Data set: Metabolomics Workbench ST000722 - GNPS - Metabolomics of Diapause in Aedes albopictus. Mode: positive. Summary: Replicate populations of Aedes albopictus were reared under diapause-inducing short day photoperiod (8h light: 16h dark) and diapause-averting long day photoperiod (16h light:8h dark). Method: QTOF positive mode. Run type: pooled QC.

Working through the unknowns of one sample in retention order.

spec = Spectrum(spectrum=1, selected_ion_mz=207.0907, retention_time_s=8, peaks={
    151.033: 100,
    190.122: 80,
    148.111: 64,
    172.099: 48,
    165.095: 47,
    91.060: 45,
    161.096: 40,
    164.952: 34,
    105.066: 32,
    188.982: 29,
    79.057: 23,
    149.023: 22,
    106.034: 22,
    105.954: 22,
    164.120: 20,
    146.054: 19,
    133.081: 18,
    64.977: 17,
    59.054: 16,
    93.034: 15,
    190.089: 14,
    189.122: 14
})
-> No confident formula. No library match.

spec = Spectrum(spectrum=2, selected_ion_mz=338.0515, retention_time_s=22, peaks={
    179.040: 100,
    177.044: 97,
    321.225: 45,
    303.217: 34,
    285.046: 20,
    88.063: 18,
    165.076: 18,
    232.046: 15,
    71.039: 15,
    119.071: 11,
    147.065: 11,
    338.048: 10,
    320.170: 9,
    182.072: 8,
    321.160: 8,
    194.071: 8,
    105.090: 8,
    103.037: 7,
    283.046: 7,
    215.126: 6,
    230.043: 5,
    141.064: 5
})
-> By mass alone: 119.071 C5H11O3+, 105.090 C5H13O2+. No confident formula. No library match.

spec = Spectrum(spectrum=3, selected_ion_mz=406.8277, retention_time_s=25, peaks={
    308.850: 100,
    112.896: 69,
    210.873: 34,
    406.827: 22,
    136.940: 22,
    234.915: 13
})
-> Reads as inorganic or metal-containing ion.
